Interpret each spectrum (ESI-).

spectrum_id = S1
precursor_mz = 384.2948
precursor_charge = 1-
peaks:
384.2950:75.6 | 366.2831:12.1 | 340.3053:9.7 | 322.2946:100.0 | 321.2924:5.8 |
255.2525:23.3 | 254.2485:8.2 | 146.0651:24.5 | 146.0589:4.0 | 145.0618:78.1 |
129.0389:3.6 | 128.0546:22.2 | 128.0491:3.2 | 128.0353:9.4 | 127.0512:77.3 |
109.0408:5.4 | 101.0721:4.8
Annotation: The ion is C21H39N2O4-. The selected precursor is its M+1 isotope peak. Retention time: 195 s. Collision energy 30.

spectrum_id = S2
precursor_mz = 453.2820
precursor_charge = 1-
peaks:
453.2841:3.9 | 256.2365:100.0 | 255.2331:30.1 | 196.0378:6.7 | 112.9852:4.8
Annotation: The ion is C21H43NO7P-. The selected precursor is its M+1 isotope peak. Retention time: 195 s. Collision energy 30.

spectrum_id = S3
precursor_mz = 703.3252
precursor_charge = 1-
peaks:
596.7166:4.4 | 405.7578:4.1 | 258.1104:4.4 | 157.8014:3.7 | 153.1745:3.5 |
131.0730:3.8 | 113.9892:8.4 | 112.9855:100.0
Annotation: Ranked ion formulas (unconfirmed): C40H51N2O5S2-, score 0.11. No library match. Retention time: 196 s. Collision energy 30.

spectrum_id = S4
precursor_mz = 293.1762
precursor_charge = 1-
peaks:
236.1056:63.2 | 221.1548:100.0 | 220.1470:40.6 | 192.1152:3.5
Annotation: Ranked ion formulas (unconfirmed): C17H25O4-, score 0.89. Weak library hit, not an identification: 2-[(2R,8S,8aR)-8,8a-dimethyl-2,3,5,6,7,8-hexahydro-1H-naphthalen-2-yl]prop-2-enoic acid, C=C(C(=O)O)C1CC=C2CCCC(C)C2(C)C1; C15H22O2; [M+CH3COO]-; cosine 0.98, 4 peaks. Retention time: 196 s. Collision energy 30.

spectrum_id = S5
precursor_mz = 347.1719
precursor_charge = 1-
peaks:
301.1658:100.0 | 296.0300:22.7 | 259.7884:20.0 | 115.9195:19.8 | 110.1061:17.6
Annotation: Best ion formula, uncertain: C16H27O8-. Estimated probability 0.83. Retention time: 197 s. Collision energy 30.
Peak formulas, by exact mass: 301.1658 C15H25O6- (loss of CH2O2)

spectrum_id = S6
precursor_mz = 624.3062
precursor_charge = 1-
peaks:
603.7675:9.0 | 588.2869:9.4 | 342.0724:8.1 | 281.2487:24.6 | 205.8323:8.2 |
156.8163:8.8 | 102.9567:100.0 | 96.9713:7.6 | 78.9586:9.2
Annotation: Best ion formula, uncertain: C27H53ClNNaO9P-. Another ion of the same compound would help confirm this. Estimated probability 0.77. Retention time: 199 s. Collision energy 30.
Peak formulas, by exact mass: 281.2487 C18H33O2-

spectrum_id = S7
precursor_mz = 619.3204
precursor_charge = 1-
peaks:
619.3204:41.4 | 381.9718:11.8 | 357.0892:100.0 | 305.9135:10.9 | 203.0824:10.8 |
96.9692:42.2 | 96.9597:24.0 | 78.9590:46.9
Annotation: [M-H]- of C29H53N2O8PS; probably CCCCCC=CCC=CCCCCCCCC(=O)SCCNC(=O)CCNC(=O)C(O)C(C)(C)COP(=O)(O)O or a near isomer. Estimated probability 0.74. Retention time: 199 s. Collision energy 30.
Peak formulas, by exact mass: 78.9590 O3P-; 96.9597 HO4S-; 96.9692 H2O4P-; 203.0824 C11H11N2O2-; 357.0892 C11H22N2O7PS-; 619.3204 precursor
Candidates for C29H53N2O8PS [M-H]-, with the chance of each: CCCCCC=CCC=CCCCCCCCC(=O)SCCNC(=O)CCNC(=O)C(O)C(C)(C)COP(=O)(O)O: 74%; not listed: 26%

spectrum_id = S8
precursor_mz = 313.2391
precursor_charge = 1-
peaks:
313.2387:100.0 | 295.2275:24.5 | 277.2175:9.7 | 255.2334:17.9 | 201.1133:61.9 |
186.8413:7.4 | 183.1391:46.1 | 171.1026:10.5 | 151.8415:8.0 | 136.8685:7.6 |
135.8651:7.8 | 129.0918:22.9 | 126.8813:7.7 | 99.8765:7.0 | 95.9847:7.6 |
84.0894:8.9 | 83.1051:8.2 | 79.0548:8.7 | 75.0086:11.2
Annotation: Probably FA 18:1;O2, C18H34O4, as [M-H]-. Estimated probability 0.76. Retention time: 200 s. Collision energy 30.
Peak formulas, by exact mass: 75.0086 C2H3O3-; 79.0548 C6H7-; 129.0918 C7H13O2- (loss of C11H20O2); 171.1026 C9H15O3- (loss of C9H18O); 183.1391 C11H19O2- (loss of C7H14O2); 201.1133 C10H17O4- (loss of C8H16); 255.2334 C16H31O2- (loss of C2H2O2); 277.2175 C18H29O2- (loss of 2 H2O); 295.2275 C18H31O3- (loss of H2O); 313.2387 precursor

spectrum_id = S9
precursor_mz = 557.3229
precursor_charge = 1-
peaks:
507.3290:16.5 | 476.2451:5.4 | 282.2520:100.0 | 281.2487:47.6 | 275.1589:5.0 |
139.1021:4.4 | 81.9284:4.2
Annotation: Best ion formula, uncertain: C26H52ClNO7P-. The selected precursor is its M+1 isotope peak. Retention time: 201 s. Collision energy 30.

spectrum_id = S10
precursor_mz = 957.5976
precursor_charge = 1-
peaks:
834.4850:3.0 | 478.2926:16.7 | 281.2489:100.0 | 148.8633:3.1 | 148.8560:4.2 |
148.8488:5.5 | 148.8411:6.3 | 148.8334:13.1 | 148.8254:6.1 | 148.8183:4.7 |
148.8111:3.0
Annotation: Tentatively the lipid LPE 18:1 (C23H46NO7P, [2M-H]-). Another ion of the same compound would help confirm this. Estimated probability 0.52. Retention time: 201 s. Collision energy 30.
Peak formulas, by exact mass: 281.2489 C18H33O2-

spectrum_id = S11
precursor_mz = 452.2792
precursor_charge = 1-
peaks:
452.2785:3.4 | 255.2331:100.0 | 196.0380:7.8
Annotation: Probably LPE 16:0, C21H44NO7P, as [M-H]-. Estimated probability 0.78. Retention time: 202 s. Collision energy 30.
Peak formulas, by exact mass: 196.0380 C5H11NO5P-; 255.2331 C16H31O2- (loss of C5H12NO5P); 452.2785 precursor

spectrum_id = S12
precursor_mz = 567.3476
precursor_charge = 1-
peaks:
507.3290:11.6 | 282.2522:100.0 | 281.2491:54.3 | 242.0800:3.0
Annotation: Best ion formula, uncertain: C27H53NO9P-. The selected precursor is its M+1 isotope peak. Retention time: 203 s. Collision energy 30.

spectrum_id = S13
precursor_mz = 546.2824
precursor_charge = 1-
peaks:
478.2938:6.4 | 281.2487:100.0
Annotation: Tentatively the lipid LPE 18:1 (C23H46NO7P, [M-H+HCOONa]-). Another ion of the same compound would help confirm this. Estimated probability 0.52. Retention time: 205 s. Collision energy 30.
Peak formulas, by exact mass: 281.2487 C18H33O2-

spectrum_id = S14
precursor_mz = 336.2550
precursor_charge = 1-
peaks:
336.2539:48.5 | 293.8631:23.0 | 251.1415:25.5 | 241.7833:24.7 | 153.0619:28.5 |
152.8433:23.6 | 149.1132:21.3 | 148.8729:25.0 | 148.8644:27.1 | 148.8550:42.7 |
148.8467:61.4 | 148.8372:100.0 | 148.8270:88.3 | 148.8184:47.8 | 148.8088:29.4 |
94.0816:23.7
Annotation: Best ion formula, uncertain: C20H34NO3-. This scan alone may not settle the call. Much of the strong signal is not assigned to this ion. Retention time: 206 s. Collision energy 30.

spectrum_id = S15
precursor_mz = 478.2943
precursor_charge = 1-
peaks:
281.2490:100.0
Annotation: Tentatively the lipid LPE 18:1 (C23H46NO7P, [M-H]-). Estimated probability 0.56. Retention time: 207 s. Collision energy 30.
Peak formulas, by exact mass: 281.2490 C18H33O2- (loss of C5H12NO5P)

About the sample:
Species: Helicoverpa armigera
Instrument: Thermo Fusion Tribrid Orbitrap
Time: mid response (12-24 h)
Material: whole larvae
Medium: artificial diet
Treatment: artificial diet (control)
Method: negative mode
Run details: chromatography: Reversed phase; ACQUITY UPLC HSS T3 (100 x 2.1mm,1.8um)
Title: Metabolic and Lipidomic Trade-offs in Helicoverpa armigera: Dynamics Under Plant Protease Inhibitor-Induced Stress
